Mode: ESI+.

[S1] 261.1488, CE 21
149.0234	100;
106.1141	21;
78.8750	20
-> Ion formula probably C16H21O3+. Observed at 340 s.
Peak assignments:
m/z 149.0234 C8H5O3+
Ranked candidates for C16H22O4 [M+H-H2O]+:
Dibutyl phthalate, CCCCOC(=O)c1ccccc1C(=O)OCCCC 0.30
none of these 0.70

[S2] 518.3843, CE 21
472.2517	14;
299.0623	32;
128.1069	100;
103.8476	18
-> Ion formula probably C31H52NO5+. Observed at 340 s.
Peak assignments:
m/z 128.1069 C7H14NO+

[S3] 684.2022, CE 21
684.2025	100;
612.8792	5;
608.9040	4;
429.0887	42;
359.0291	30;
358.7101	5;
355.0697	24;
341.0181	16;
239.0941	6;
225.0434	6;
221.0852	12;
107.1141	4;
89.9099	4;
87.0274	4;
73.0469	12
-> Likely siloxane background ion. Observed at 342 s.

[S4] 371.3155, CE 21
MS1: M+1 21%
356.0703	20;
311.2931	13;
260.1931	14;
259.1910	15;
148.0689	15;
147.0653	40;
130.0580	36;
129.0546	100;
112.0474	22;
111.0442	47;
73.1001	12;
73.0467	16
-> [M+H]+ of C22H42O4; best candidate, uncertain: Di(2-ethylhexyl) adipate, CCCCC(CC)COC(=O)CCCCC(=O)OCC(CC)CCCC. Likely class: Fatty Acyls. Observed at 342 s.
Peak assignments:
m/z 259.1910 C14H27O4+
m/z 147.0653 C6H11O4+
m/z 129.0546 C6H9O3+
m/z 111.0442 C6H7O2+
Ranked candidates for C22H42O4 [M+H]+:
Di(2-ethylhexyl) adipate, CCCCC(CC)COC(=O)CCCCC(=O)OCC(CC)CCCC 0.55
none of these 0.45

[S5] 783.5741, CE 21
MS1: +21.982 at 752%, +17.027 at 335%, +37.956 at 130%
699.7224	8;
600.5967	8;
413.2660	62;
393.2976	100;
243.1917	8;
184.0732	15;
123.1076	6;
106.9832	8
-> C46H80NaO8+; most likely C46H80O8 as [M+Na]+. No structure assigned. Observed at 342 s.
Peak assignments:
m/z 413.2660 C24H38NaO4+
m/z 393.2976 C22H42NaO4+
m/z 184.0732 C9H12O4+•

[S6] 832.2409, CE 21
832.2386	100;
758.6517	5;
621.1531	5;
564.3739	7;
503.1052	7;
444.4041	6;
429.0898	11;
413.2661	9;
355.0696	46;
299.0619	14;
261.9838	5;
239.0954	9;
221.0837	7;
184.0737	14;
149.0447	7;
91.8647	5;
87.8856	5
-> Likely siloxane background ion. This scan alone may not settle the call. Observed at 343 s.

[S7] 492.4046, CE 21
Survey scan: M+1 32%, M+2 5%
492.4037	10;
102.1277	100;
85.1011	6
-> Ion formula probably C30H54NO4+. Observed at 343 s.
Peak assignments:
m/z 492.4037 C30H54NO4+ (precursor)
m/z 102.1277 C6H16N+
m/z 85.1011 C6H13+

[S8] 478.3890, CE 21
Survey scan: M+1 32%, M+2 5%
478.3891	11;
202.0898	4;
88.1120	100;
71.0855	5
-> Ion formula probably C29H52NO4+. Likely class: Steroids and steroid derivatives. Observed at 343 s.
Peak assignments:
m/z 478.3891 C29H52NO4+ (precursor)
m/z 88.1120 C5H14N+
m/z 71.0855 C5H11+

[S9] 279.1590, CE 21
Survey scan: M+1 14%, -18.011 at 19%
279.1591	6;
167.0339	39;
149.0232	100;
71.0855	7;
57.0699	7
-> [M+H]+ of C16H22O4; best candidate, uncertain: MEHP, CCCCC(CC)COC(=O)c1ccccc1C(=O)O. Likely class: Benzene and substituted derivatives. Observed at 343 s.
Peak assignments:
m/z 279.1591 C16H23O4+ (precursor)
m/z 167.0339 C8H7O4+
m/z 149.0232 C8H5O3+
m/z 71.0855 C5H11+
m/z 57.0699 C4H9+
Ranked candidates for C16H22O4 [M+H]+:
MEHP, CCCCC(CC)COC(=O)c1ccccc1C(=O)O 0.67
Octyl hydrogen phthalate, CCCCCCCCOC(=O)c1ccccc1C(=O)O 0.04
none of these 0.29

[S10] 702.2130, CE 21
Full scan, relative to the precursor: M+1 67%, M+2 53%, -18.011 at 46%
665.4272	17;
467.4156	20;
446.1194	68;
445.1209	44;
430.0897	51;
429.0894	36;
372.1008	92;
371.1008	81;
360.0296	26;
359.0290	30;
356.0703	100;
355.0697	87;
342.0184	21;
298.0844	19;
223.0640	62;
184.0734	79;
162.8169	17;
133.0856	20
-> Likely siloxane background ion. This scan alone may not settle the call. Observed at 343 s.

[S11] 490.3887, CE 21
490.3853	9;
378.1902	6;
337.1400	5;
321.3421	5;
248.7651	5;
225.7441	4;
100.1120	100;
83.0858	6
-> Ion formula probably C30H52NO4+. Likely class: Steroids and steroid derivatives. Observed at 344 s.
Peak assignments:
m/z 490.3853 C30H52NO4+ (precursor)
m/z 100.1120 C6H14N+
m/z 83.0858 C6H11+
Ranked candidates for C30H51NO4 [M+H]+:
CC1CCCN(C(=O)CCC(C)C2CCC3C4C(O)CC5CC(O)CCC5(C)C4CC(O)C23C)C1 0.12
none of these 0.88

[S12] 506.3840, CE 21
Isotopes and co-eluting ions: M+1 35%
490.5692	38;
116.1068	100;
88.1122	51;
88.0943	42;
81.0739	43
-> Ion formula probably C30H52NO5+. Observed at 345 s.
Peak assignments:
m/z 116.1068 C6H14NO+
m/z 88.1122 C5H14N+

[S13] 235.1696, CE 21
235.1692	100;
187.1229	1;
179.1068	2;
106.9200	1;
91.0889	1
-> Ion formula C15H23O2+; adduct and structure open. This scan alone may not settle the call. Observed at 345 s.

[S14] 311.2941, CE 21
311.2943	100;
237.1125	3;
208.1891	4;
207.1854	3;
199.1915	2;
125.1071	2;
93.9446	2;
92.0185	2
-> Ion formula probably C20H39O2+. May be an in-source fragment. Observed at 345 s.

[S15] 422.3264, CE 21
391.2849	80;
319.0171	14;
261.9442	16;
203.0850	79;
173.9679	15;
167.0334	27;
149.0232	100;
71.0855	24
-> C25H44NO4+; most likely C25H40O4 as [M+NH4]+. No structure assigned. Likely class: Benzene and substituted derivatives. Observed at 347 s.
Peak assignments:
m/z 391.2849 C24H39O4+ loss of CH5N
m/z 167.0334 C8H7O4+
m/z 149.0232 C8H5O3+
m/z 71.0855 C5H11+

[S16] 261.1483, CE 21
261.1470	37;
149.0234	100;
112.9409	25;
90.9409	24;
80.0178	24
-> Ion formula probably C16H21O3+. Likely class: Benzene and substituted derivatives. Observed at 349 s.
Peak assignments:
m/z 261.1470 C16H21O3+ (precursor)
m/z 149.0234 C8H5O3+
Ranked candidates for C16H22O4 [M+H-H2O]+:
Dibutyl phthalate, CCCCOC(=O)c1ccccc1C(=O)OCCCC 0.30
none of these 0.70

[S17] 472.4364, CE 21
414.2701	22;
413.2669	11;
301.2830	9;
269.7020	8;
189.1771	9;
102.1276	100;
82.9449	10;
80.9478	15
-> Candidate ion formulas, none certain: C28H58NO4+ 0.11. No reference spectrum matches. Observed at 349 s.

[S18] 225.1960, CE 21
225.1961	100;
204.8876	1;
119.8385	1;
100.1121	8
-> Tentatively Dicyclohexylurea, O=C(NC1CCCCC1)NC1CCCCC1 or a related isomer (C13H24N2O, [M+H]+). Observed at 349 s.
Peak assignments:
m/z 225.1961 C13H25N2O+ (precursor)
m/z 100.1121 C6H14N+
Ranked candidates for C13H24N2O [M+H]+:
Dicyclohexylurea, O=C(NC1CCCCC1)NC1CCCCC1 0.41
none of these 0.59

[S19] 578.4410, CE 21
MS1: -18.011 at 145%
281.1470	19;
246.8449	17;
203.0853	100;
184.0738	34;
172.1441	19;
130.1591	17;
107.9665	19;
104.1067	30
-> Formula: undetermined. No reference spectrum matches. Observed at 350 s.

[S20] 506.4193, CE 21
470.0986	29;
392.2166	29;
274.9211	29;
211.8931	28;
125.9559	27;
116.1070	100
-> Ion formula probably C31H56NO4+. This scan alone may not settle the call. Some main peaks are unassigned, so the spectrum may be mixed. The spectrum may be mixed. Observed at 350 s.

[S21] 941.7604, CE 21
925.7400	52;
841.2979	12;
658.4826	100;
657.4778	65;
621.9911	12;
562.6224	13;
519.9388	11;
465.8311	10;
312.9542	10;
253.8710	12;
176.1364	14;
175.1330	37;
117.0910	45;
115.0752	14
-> Formula: undetermined. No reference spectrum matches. Observed at 351 s.

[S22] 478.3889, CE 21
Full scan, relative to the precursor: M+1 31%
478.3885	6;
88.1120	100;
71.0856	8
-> Ion formula probably C29H52NO4+. Likely class: Steroids and steroid derivatives. Observed at 352 s.
Peak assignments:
m/z 478.3885 C29H52NO4+ (precursor)
m/z 88.1120 C5H14N+
m/z 71.0856 C5H11+

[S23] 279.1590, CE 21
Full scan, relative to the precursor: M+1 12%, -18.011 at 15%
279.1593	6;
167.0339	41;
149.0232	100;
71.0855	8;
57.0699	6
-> [M+H]+ of C16H22O4; best candidate, uncertain: MEHP, CCCCC(CC)COC(=O)c1ccccc1C(=O)O. Likely class: Benzene and substituted derivatives. Observed at 352 s.
Peak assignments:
m/z 279.1593 C16H23O4+ (precursor)
m/z 167.0339 C8H7O4+
m/z 149.0232 C8H5O3+
m/z 71.0855 C5H11+
m/z 57.0699 C4H9+
Ranked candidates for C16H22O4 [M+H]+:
MEHP, CCCCC(CC)COC(=O)c1ccccc1C(=O)O 0.67
Octyl hydrogen phthalate, CCCCCCCCOC(=O)c1ccccc1C(=O)O 0.04
none of these 0.29

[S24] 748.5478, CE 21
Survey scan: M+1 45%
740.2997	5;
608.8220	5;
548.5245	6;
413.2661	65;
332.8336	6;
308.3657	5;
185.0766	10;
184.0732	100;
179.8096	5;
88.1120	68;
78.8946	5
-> A weak lead: PS O-34:1, C40H78NO9P, [M+H]+. Observed at 352 s.
Peak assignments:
m/z 413.2661 C19H42O7P+
m/z 184.0732 C5H15NO4P+
m/z 88.1120 C5H14N+

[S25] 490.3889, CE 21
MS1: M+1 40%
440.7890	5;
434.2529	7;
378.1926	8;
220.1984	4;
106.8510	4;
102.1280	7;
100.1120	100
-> Ion formula probably C30H52NO4+. Likely class: Steroids and steroid derivatives. Observed at 353 s.
Peak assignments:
m/z 102.1280 C6H16N+
m/z 100.1120 C6H14N+
Ranked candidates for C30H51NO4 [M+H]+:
CCCCCCNC(=O)CCC(C)C1CCC2C3C(O)CC4CC(O)CCC4(C)C3CC(=O)C12C (in silico) 0.13
CC(CCC(=O)NC1CCCCC1)C1CCC2C3C(O)CC4CC(O)CCC4(C)C3CC(O)C12C 0.10
none of these 0.77

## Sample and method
Organism: Homo sapiens; human cytomegalovirus
Mass spectrometer: Thermo Orbitrap Exploris 240
Dose: 100 ug/mL
Method: positive mode, reversed phase C18
Time: 72 hours post infection
Treatment: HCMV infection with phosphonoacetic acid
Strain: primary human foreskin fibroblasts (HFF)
Material: cultured primary fibroblast cells
Study: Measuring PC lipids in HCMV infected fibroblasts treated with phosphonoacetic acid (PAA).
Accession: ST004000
